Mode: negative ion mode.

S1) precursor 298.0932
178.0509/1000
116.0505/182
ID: The ion is C13H16NO7-. (p = 0.93).
Ranked candidates for C13H17NO7 [M-H]-: 0.08 N-(4-carboxyphenyl)hexopyranosylamine, O=C(O)c1ccc(NC2OC(CO)C(O)C(O)C2O)cc1; 0.04 O=C(O)c1ccccc1NC1OC(CO)C(O)C(O)C1O; 0.88 something else

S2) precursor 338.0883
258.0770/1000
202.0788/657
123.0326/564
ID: Likely formula C15H17NO8 ([M-H]-, ion C15H16NO8-). Class: Carboxylic acids and derivatives. This scan alone may not settle the call. (p = 0.93).
Ranked candidates for C15H17NO8 [M-H]-: 0.30 O=C(O)CC(O)(CC(=O)NC(Cc1ccccc1)C(=O)O)C(=O)O; 0.27 O=C(O)CC(O)(CC(=O)O)C(=O)NC(Cc1ccccc1)C(=O)O; 0.43 something else

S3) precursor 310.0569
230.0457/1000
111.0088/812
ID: Ion formula probably C13H12NO8-. (p = 0.72).

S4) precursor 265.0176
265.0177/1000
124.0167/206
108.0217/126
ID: Likely formula C12H10O5S ([M-H]-, ion C12H9O5S-). (p = 0.87).

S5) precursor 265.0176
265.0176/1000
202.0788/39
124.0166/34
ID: Likely formula C12H10O5S ([M-H]-, ion C12H9O5S-).

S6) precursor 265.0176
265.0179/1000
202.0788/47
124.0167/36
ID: Likely formula C12H10O5S ([M-H]-, ion C12H9O5S-).

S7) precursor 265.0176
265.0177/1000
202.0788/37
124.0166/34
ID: Likely formula C12H10O5S ([M-H]-, ion C12H9O5S-).

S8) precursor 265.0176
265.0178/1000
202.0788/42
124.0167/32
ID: Likely formula C12H10O5S ([M-H]-, ion C12H9O5S-).

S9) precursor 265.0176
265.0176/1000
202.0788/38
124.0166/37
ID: Likely formula C12H10O5S ([M-H]-, ion C12H9O5S-).

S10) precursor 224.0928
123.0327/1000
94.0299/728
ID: Likely formula C11H15NO4 ([M-H]-, ion C11H14NO4-). (p = 0.94).

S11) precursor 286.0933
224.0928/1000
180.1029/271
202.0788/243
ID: Likely formula C12H17NO7 ([M-H]-, ion C12H16NO7-). (p = 0.97).

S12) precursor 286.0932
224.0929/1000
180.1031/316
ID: Likely formula C12H17NO7 ([M-H]-, ion C12H16NO7-). Class: Carboxylic acids and derivatives. (p = 0.97).

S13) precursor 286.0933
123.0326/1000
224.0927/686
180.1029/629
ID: Likely formula C12H17NO7 ([M-H]-, ion C12H16NO7-). Class: Carboxylic acids and derivatives. (p = 0.74).

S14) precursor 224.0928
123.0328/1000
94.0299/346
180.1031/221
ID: Losses from the precursor: CO2 to 180.1031. Likely formula C11H15NO4 ([M-H]-, ion C11H14NO4-). (p = 0.97).

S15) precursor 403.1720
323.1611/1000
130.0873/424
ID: Likely formula C17H28N2O9 ([M-H]-, ion C17H27N2O9-). Class: Carboxylic acids and derivatives. This scan alone may not settle the call. (p = 0.90).

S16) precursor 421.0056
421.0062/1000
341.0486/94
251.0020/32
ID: Losses from the precursor: SO3 to 341.0486. Likely formula C18H14O8S2 ([M-H]-, ion C18H13O8S2-). Class: Benzene and substituted derivatives. This scan alone may not settle the call. (p = 0.89).
Ranked candidates for C18H14O8S2 [M-H]-: 0.37 4-[4-(4-sulfophenoxy)phenoxy]benzenesulfonic acid, O=S(=O)(O)c1ccc(Oc2ccc(Oc3ccc(S(=O)(=O)O)cc3)cc2)cc1; 0.63 something else
